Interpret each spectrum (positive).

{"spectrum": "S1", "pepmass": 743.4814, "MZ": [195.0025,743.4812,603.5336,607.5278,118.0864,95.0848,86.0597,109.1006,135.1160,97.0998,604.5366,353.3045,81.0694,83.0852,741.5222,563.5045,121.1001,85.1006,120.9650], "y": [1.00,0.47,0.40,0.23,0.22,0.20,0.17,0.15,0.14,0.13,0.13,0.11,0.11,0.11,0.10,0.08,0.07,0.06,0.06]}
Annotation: Ion formula probably C38H73NaO10P+. Elutes at 18.9 min.
Peaks:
743.4812: precursor
607.5278: C36H72NaO5+
603.5336: C37H72NaO4+
563.5045: C36H67O4+
195.0025: C3H9NaO6P+
135.1160: C10H15+
121.1001: C9H13+
109.1006: C8H13+
95.0848: C7H11+
85.1006: C6H13+
83.0852: C6H11+
81.0694: C6H9+

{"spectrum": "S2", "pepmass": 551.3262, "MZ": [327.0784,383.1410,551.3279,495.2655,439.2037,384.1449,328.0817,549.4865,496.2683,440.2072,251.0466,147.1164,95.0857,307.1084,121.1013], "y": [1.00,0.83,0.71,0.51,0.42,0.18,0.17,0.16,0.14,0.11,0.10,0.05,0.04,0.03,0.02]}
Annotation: Tentatively bis(2,4-ditert-butylphenyl) phenyl phosphate, CC(C)(C)c1ccc(OP(=O)(Oc2ccccc2)Oc2ccc(C(C)(C)C)cc2C(C)(C)C)c(C(C)(C)C)c1 (C34H47O4P, [M+H]+). Class: Organic phosphoric acids and derivatives. Elutes at 19.1 min.
Chance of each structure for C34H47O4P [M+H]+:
bis(2,4-ditert-butylphenyl) phenyl phosphate, CC(C)(C)c1ccc(OP(=O)(Oc2ccccc2)Oc2ccc(C(C)(C)C)cc2C(C)(C)C)c(C(C)(C)C)c1 (0.68)
not listed (0.32)
Peaks:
551.3279: precursor
495.2655: C30H40O4P+ loss of C4H8
439.2037: C26H32O4P+
383.1410: C22H24O4P+
327.0784: C18H16O4P+
251.0466: C12H12O4P+
147.1164: C11H15+

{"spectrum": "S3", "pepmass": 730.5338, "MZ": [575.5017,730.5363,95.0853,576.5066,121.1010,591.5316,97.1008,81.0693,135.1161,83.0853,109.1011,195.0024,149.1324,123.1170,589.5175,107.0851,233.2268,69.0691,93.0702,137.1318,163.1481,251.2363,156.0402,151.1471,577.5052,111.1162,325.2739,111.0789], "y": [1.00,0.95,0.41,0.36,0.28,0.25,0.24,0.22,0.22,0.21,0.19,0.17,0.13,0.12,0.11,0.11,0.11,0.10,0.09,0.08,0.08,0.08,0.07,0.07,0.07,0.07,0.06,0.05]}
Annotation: Ion formula probably C40H77NO8P+. Elutes at 18.5 min.
Peaks:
730.5363: precursor
591.5316: C38H71O4+
589.5175: C38H69O4+
575.5017: C37H67O4+
325.2739: C20H37O3+
251.2363: C17H31O+
233.2268: C17H29+
163.1481: C12H19+
151.1471: C11H19+
149.1324: C11H17+
137.1318: C10H17+
135.1161: C10H15+
123.1170: C9H15+
121.1010: C9H13+
111.1162: C8H15+
109.1011: C8H13+
107.0851: C8H11+
97.1008: C7H13+
95.0853: C7H11+
93.0702: C7H9+
83.0853: C6H11+
81.0693: C6H9+
69.0691: C5H9+

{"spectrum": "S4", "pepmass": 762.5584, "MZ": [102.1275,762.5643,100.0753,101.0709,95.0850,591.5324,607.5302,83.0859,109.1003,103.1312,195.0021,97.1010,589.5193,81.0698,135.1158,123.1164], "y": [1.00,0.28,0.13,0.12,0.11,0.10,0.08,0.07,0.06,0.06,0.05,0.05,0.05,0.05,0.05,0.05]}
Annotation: Low-mass fragments fit 102.1275 C6H16N+, 101.0709 C4H9N2O+, 97.1010 C7H13+, 95.0850 C7H11+, 83.0859 C6H11+. Elutes at 21.3 min.

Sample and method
Source: Burkholderia cenocepacia
Acquired on: impact II
This injection: genotype: wild type; strain: J2315; method: positive mode, impact II; medium: M9 minimal medium; extract: ethyl acetate
Dataset: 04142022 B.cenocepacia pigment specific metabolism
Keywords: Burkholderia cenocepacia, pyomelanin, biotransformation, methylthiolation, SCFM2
